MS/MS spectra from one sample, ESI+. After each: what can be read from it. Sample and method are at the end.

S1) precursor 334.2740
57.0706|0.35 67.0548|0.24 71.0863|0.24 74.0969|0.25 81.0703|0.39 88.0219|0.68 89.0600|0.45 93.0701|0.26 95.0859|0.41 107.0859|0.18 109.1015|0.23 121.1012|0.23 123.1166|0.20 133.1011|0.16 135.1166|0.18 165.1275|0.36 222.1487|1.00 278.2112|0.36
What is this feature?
Best ion formula, uncertain: C21H36NO2+. Retention time: 47.2 min.
Assigned peaks: 57.0706 C4H9+ | 67.0548 C5H7+ | 71.0863 C5H11+ | 74.0969 C4H12N+ | 81.0703 C6H9+ | 93.0701 C7H9+ | 95.0859 C7H11+ | 107.0859 C8H11+ | 109.1015 C8H13+ | 121.1012 C9H13+ | 123.1166 C9H15+ | 133.1011 C10H13+ | 135.1166 C10H15+ loss of C11H21NO2 | 165.1275 C11H17O+ loss of C10H19NO | 222.1487 C13H20NO2+ loss of C8H16 | 278.2112 C17H28NO2+ loss of C4H8
Candidates for C21H32O2 [M+NH4]+, with the chance of each: pregnenolone, CC(=O)C1CCC2C3CC=C4CC(O)CCC4(C)C3CCC12C (0.10) | other (0.90)

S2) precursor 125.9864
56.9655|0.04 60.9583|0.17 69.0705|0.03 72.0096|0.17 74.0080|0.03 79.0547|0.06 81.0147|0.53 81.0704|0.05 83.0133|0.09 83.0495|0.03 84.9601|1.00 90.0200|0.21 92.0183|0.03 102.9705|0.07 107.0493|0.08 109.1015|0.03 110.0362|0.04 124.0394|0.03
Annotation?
Formula: undetermined. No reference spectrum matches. Retention time: 47.3 min.

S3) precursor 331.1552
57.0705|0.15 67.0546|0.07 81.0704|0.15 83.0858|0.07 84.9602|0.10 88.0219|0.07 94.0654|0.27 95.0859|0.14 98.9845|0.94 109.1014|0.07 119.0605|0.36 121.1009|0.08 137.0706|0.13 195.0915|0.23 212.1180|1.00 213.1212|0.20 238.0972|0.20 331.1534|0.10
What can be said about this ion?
Best ion formula, uncertain: C20H19N4O+. Class: Benzene and substituted derivatives. Retention time: 47.3 min.
Assigned peaks: 57.0705 C4H9+ | 67.0546 C5H7+ | 81.0704 C6H9+ | 83.0858 C6H11+ | 94.0654 C6H8N+ | 95.0859 C7H11+ | 109.1014 C8H13+ | 119.0605 C7H7N2+ | 121.1009 C9H13+ | 137.0706 C7H9N2O+ loss of C13H10N2 | 195.0915 C13H11N2+ loss of C7H8N2O | 212.1180 C13H14N3+ loss of C7H5NO | 238.0972 C14H12N3O+ loss of C6H7N | 331.1534 C20H19N4O+ (precursor)
Candidates for C20H18N4O [M+H]+, with the chance of each: 1-(N,N'-diphenylcarbamimidoyl)-3-phenylurea, O=C(NC(=Nc1ccccc1)Nc1ccccc1)Nc1ccccc1 (0.34) | other (0.66)

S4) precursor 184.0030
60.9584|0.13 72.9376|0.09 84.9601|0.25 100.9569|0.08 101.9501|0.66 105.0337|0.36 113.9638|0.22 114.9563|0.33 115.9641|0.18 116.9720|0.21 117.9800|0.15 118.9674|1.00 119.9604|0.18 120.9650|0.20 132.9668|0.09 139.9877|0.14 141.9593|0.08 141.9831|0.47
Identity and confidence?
Reads as inorganic or metal-containing ion. Retention time: 47.3 min.

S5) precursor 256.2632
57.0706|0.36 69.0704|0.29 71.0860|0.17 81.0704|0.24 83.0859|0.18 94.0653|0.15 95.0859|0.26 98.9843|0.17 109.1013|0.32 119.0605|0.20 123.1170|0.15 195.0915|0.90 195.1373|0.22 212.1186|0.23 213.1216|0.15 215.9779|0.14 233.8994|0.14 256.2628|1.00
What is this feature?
Likely formula C16H33NO ([M+H]+, ion C16H34NO+). Retention time: 47.3 min.

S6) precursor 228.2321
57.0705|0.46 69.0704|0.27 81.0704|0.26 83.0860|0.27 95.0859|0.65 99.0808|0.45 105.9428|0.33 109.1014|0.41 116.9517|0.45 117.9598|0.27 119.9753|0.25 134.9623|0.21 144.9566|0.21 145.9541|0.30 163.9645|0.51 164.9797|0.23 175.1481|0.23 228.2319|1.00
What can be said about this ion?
Ion formula C14H30NO+; adduct and structure open. Retention time: 47.3 min.

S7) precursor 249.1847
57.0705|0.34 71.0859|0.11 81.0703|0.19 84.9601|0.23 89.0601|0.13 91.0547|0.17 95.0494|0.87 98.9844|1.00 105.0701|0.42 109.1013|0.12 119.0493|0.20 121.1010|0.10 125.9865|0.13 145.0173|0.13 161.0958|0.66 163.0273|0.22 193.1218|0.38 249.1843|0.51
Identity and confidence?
Likely formula C16H24O2 ([M+H]+, ion C16H25O2+). Retention time: 47.3 min.
Assigned peaks: 57.0705 C4H9+ loss of C12H16O2 | 71.0859 C5H11+ loss of C11H14O2 | 81.0703 C6H9+ loss of C10H16O2 | 91.0547 C7H7+ loss of C9H18O2 | 95.0494 C6H7O+ loss of C10H18O | 105.0701 C8H9+ loss of C8H16O2 | 109.1013 C8H13+ loss of C8H12O2 | 119.0493 C8H7O+ loss of C8H18O | 121.1010 C9H13+ loss of C7H12O2 | 161.0958 C11H13O+ loss of C5H12O | 193.1218 C12H17O2+ loss of C4H8 | 249.1843 C16H25O2+ (precursor)

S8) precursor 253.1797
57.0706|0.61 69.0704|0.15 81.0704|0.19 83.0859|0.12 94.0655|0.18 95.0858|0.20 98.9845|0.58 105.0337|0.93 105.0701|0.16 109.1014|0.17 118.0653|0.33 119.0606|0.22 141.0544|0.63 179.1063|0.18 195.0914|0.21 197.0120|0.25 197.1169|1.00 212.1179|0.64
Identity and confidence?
Likely formula C15H24O3 ([M+H]+, ion C15H25O3+). Retention time: 47.3 min.
Assigned peaks: 57.0706 C4H9+ loss of C11H16O3 | 69.0704 C5H9+ loss of C10H16O3 | 81.0704 C6H9+ loss of C9H16O3 | 83.0859 C6H11+ loss of C9H14O3 | 95.0858 C7H11+ loss of C8H14O3 | 105.0337 C7H5O+ loss of C8H20O2 | 105.0701 C8H9+ loss of C7H16O3 | 109.1014 C8H13+ loss of C7H12O3 | 141.0544 C7H9O3+ loss of C8H16 | 179.1063 C11H15O2+ loss of C4H10O | 197.1169 C11H17O3+ loss of C4H8

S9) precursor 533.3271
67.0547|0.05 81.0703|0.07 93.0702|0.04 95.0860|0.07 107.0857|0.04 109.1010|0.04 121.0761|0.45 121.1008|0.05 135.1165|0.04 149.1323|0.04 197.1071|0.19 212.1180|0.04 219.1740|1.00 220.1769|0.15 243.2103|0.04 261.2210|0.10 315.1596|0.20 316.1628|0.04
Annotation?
Small ions: 121.0761 C7H9N2+, 95.0860 C7H11+, 81.0703 C6H9+. Formula: undetermined. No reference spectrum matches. Retention time: 47.3 min.

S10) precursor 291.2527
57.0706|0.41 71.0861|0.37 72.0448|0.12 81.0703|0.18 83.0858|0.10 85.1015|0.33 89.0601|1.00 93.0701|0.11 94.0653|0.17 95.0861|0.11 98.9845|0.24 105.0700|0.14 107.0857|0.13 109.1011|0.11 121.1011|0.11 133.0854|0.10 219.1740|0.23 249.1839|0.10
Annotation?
[M+H]+ of C16H34O4; a weak lead is 2-[2-(2-decoxyethoxy)ethoxy]ethanol, CCCCCCCCCCOCCOCCOCCO or something close to it. Class: Organooxygen compounds. Retention time: 47.3 min.
Assigned peaks: 57.0706 C4H9+ | 71.0861 C5H11+ | 81.0703 C6H9+ | 83.0858 C6H11+ | 85.1015 C6H13+ | 93.0701 C7H9+ loss of C9H26O4 | 95.0861 C7H11+ loss of C9H24O4 | 105.0700 C8H9+ loss of C8H26O4 | 107.0857 C8H11+ loss of C8H24O4 | 109.1011 C8H13+ loss of C8H22O4 | 121.1011 C9H13+ loss of C7H22O4
Candidates for C16H34O4 [M+H]+, with the chance of each: 2-[2-(2-decoxyethoxy)ethoxy]ethanol, CCCCCCCCCCOCCOCCOCCO (0.24) | other (0.76)

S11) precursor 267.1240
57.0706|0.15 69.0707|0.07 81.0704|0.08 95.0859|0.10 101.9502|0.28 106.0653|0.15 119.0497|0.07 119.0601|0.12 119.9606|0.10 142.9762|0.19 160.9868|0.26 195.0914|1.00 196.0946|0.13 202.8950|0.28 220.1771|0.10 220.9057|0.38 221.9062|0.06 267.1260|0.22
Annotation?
Small ions: 119.0601 C7H7N2+, 106.0653 C7H8N+, 95.0859 C7H11+, 81.0704 C6H9+. Formula: undetermined. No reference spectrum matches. Retention time: 47.4 min.

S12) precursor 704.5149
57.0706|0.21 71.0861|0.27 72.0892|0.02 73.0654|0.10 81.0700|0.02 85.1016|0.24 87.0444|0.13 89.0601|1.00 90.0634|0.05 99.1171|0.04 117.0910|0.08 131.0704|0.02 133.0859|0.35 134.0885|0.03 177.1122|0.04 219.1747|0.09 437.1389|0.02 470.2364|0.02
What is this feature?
[M+NH4]+ of C34H70O13; a weak lead is CCCCCCCCCCOCCOCCOCCOCCOCCOCCOCCOCCOCCOCCOCCOCCO or something close to it. Class: Organooxygen compounds. Retention time: 47.4 min.
Assigned peaks: 57.0706 C4H9+ | 71.0861 C5H11+ | 73.0654 C4H9O+ | 85.1016 C6H13+ | 87.0444 C4H7O2+ | 89.0601 C4H9O2+ | 117.0910 C6H13O2+ | 133.0859 C6H13O3+ | 219.1747 C15H23O+
Candidates for C34H70O13 [M+NH4]+, with the chance of each: CCCCCCCCCCOCCOCCOCCOCCOCCOCCOCCOCCOCCOCCOCCOCCO (0.57) | other (0.43)

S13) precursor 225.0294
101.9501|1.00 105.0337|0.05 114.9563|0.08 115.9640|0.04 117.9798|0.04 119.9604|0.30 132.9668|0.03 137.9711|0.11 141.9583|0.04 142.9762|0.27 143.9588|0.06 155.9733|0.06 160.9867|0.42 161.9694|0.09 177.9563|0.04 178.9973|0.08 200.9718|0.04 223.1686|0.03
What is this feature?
Reads as inorganic or metal-containing ion. Retention time: 47.4 min.

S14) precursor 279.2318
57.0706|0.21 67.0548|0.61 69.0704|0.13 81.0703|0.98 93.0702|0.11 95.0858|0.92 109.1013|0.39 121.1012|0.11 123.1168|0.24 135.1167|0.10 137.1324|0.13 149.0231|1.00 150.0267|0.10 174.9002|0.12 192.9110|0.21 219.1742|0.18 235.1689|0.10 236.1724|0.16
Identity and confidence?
Ion formula C18H31O2+; adduct and structure open. Class: Fatty Acyls. Retention time: 47.4 min.
Assigned peaks: 57.0706 C4H9+ | 67.0548 C5H7+ | 69.0704 C5H9+ | 81.0703 C6H9+ loss of C12H22O2 | 93.0702 C7H9+ loss of C11H22O2 | 95.0858 C7H11+ loss of C11H20O2 | 109.1013 C8H13+ loss of C10H18O2 | 121.1012 C9H13+ loss of C9H18O2 | 123.1168 C9H15+ loss of C9H16O2 | 135.1167 C10H15+ loss of C8H16O2 | 137.1324 C10H17+ loss of C8H14O2 | 219.1742 C15H23O+ loss of C3H8O | 235.1689 C15H23O2+ loss of C3H8

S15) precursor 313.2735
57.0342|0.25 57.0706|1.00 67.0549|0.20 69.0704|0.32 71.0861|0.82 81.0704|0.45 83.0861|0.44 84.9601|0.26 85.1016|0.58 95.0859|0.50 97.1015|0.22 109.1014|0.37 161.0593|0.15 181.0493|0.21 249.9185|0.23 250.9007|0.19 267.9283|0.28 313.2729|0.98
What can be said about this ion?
Probably MG 16:0, C19H38O4, as [M+H-H2O]+. Retention time: 47.4 min.
Assigned peaks: 57.0342 C3H5O+ | 57.0706 C4H9+ | 67.0549 C5H7+ | 69.0704 C5H9+ | 71.0861 C5H11+ | 81.0704 C6H9+ | 83.0861 C6H11+ | 85.1016 C6H13+ | 95.0859 C7H11+ | 97.1015 C7H13+ | 109.1014 C8H13+ | 313.2729 C19H37O3+ (precursor)

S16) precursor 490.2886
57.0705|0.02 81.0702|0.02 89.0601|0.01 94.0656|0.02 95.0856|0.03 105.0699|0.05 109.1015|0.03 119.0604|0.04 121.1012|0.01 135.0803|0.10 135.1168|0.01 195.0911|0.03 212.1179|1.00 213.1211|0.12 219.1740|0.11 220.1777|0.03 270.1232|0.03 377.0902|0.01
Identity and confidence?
Small ions: 135.0803 C9H11O+. Ranked ion formulas (unconfirmed): C24H41N3NaO6+ 0.14. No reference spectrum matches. Retention time: 47.4 min.

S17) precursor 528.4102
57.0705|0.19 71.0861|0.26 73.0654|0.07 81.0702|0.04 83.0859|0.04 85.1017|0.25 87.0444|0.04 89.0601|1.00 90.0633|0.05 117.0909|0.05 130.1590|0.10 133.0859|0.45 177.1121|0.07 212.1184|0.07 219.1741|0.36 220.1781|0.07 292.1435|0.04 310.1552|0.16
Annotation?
[M+NH4]+ of C26H54O9; a weak lead is CCCCCCCCCCOCCOCCOCCOCCOCCOCCOCCOCCO or something close to it. Retention time: 47.4 min.
Assigned peaks: 57.0705 C4H9+ | 71.0861 C5H11+ | 73.0654 C4H9O+ | 81.0702 C6H9+ | 83.0859 C6H11+ | 85.1017 C6H13+ | 87.0444 C4H7O2+ | 89.0601 C4H9O2+ | 117.0909 C6H13O2+ | 133.0859 C6H13O3+ | 177.1121 C8H17O4+ | 219.1741 C15H23O+
Candidates for C26H54O9 [M+NH4]+, with the chance of each: CCCCCCCCCCOCCOCCOCCOCCOCCOCCOCCOCCO (0.67) | other (0.33)

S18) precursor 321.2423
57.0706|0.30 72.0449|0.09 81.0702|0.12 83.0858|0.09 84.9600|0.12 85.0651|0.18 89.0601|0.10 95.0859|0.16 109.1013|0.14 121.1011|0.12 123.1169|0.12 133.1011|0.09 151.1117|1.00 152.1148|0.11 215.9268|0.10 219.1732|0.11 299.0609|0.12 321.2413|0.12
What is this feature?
Likely formula C20H32O3 ([M+H]+, ion C20H33O3+). Retention time: 47.4 min.
Assigned peaks: 57.0706 C4H9+ | 81.0702 C6H9+ | 83.0858 C6H11+ | 85.0651 C5H9O+ | 95.0859 C7H11+ | 109.1013 C8H13+ | 121.1011 C9H13+ | 123.1169 C9H15+ loss of C11H18O3 | 133.1011 C10H13+ loss of C10H20O3 | 151.1117 C10H15O+ loss of C10H18O2 | 321.2413 C20H33O3+ (precursor)

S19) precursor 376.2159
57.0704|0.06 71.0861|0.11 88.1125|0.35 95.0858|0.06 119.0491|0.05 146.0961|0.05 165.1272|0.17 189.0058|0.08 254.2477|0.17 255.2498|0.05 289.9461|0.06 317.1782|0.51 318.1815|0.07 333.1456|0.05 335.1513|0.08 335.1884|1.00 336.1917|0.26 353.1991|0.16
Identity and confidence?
Small ions: 165.1272 C11H17O+, 95.0858 C7H11+, 88.1125 C5H14N+, 57.0704 C4H9+. Ranked ion formulas (unconfirmed): C18H34NO5S+ 0.15. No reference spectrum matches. Retention time: 47.4 min.

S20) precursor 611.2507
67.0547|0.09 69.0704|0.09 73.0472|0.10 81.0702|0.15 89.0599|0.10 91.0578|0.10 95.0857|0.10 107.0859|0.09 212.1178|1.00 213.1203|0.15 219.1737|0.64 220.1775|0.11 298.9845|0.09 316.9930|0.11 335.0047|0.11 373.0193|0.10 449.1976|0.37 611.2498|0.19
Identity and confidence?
Losses from the precursor: C6H10O5 to 449.1976. Small ions: 107.0859 C8H11+, 95.0857 C7H11+, 89.0599 C4H9O2+, 81.0702 C6H9+, 69.0704 C5H9+, 67.0547 C5H7+. Formula: undetermined. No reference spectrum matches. Retention time: 47.5 min.

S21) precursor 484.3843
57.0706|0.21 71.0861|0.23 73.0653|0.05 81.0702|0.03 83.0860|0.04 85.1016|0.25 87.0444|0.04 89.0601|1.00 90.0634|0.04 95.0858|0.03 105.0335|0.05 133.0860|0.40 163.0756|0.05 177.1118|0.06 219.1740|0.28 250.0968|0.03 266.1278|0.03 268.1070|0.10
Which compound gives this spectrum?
[M+NH4]+ of C24H50O8; a weak lead is CCCCCCCCCCOCCOCCOCCOCCOCCOCCOCCO or something close to it. Class: Organooxygen compounds. Retention time: 47.5 min.
Assigned peaks: 57.0706 C4H9+ | 71.0861 C5H11+ | 73.0653 C4H9O+ | 83.0860 C6H11+ | 85.1016 C6H13+ | 89.0601 C4H9O2+ | 105.0335 C7H5O+ | 133.0860 C6H13O3+ | 163.0756 C10H11O2+ | 177.1118 C8H17O4+ | 219.1740 C15H23O+
Candidates for C24H50O8 [M+NH4]+, with the chance of each: CCCCCCCCCCOCCOCCOCCOCCOCCOCCOCCO (0.64) | other (0.36)

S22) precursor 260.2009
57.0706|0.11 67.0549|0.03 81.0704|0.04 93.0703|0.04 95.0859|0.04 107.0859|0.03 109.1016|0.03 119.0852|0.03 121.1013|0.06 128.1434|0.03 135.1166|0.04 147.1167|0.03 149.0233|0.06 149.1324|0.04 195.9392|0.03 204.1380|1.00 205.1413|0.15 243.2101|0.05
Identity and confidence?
Likely formula C17H25NO ([M+H]+, ion C17H26NO+). Retention time: 47.5 min.
Assigned peaks: 57.0706 C4H9+ | 81.0704 C6H9+ loss of C11H17NO | 93.0703 C7H9+ loss of C10H17NO | 95.0859 C7H11+ loss of C10H15NO | 121.1013 C9H13+ loss of C8H13NO | 204.1380 C13H18NO+ loss of C4H8

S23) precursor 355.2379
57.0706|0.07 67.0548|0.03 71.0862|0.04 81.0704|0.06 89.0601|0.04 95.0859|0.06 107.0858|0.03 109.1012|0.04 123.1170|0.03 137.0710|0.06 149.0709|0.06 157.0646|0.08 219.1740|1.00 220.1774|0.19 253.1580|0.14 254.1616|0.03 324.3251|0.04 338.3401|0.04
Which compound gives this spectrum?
Best ion formula, uncertain: C22H31N2O2+. The call may need more than this one scan. Retention time: 47.5 min.
Assigned peaks: 57.0706 C4H9+ | 81.0704 C6H9+ | 95.0859 C7H11+ | 109.1012 C8H13+ | 137.0710 C7H9N2O+ | 149.0709 C8H9N2O+ | 157.0646 C11H9O+ loss of C11H22N2O | 219.1740 C15H23O+ loss of C7H8N2O | 253.1580 C18H21O+ loss of C4H10N2O
Candidates for C22H30N2O2 [M+H]+, with the chance of each: 1-[(3,5-ditert-butyl-4-hydroxyphenyl)methyl]-3-phenylurea, CC(C)(C)c1cc(CNC(=O)Nc2ccccc2)cc(C(C)(C)C)c1O (0.20) | other (0.80)

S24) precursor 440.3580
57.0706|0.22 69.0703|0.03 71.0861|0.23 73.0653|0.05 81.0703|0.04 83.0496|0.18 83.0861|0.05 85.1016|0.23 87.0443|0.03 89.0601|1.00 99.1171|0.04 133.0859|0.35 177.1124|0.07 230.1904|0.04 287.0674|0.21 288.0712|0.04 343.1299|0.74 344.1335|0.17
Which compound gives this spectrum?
Likely formula C22H46O7 ([M+NH4]+, ion C22H50NO7+). Class: Organooxygen compounds. Retention time: 47.5 min.
Assigned peaks: 57.0706 C4H9+ | 71.0861 C5H11+ | 73.0653 C4H9O+ | 83.0496 C5H7O+ | 83.0861 C6H11+ | 85.1016 C6H13+ | 89.0601 C4H9O2+ | 133.0859 C6H13O3+ | 177.1124 C8H17O4+
Candidates for C22H46O7 [M+NH4]+, with the chance of each: CCCCCCCCCCOCCOCCOCCOCCOCCOCCO (0.38) | CCCCCCCC(C)COCCOCCOCCOCCOCCOCCO (0.04) | CC(C)CCCCCCCOCCOCCOCCOCCOCCOCCO (0.04) | other (0.54)

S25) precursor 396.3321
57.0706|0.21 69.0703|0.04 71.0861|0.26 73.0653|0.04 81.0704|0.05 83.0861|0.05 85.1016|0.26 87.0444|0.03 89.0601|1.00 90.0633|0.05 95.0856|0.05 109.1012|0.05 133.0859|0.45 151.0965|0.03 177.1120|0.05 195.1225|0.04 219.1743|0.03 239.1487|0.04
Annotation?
[M+NH4]+ of C20H42O6; a weak lead is 2-[2-[2-[2-(2-decoxyethoxy)ethoxy]ethoxy]ethoxy]ethanol, CCCCCCCCCCOCCOCCOCCOCCOCCO or something close to it. Class: Organooxygen compounds. Retention time: 47.5 min.
Assigned peaks: 57.0706 C4H9+ | 71.0861 C5H11+ | 73.0653 C4H9O+ | 81.0704 C6H9+ | 83.0861 C6H11+ | 85.1016 C6H13+ | 89.0601 C4H9O2+ | 95.0856 C7H11+ | 109.1012 C8H13+ | 133.0859 C6H13O3+ | 177.1120 C8H17O4+ | 239.1487 C10H23O6+ loss of C10H23N
Candidates for C20H42O6 [M+NH4]+, with the chance of each: 2-[2-[2-[2-(2-decoxyethoxy)ethoxy]ethoxy]ethoxy]ethanol, CCCCCCCCCCOCCOCCOCCOCCOCCO (0.50) | CCCCC(C)CCCCOCCOCCOCCOCCOCCO (0.06) | CCCCCCC(C)CCOCCOCCOCCOCCOCCO (0.05) | CC(C)CCCCCCCOCCOCCOCCOCCOCCO (0.04) | CCCCCC(C)CCCOCCOCCOCCOCCOCCO (0.04) | other (0.31)

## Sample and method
Source: Nelumbo nucifera
MS platform: Q Exactive
Study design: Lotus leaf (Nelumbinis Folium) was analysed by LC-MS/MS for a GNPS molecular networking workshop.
Material: leaf
Method: Q Exactive
Title: Workshop molecular network
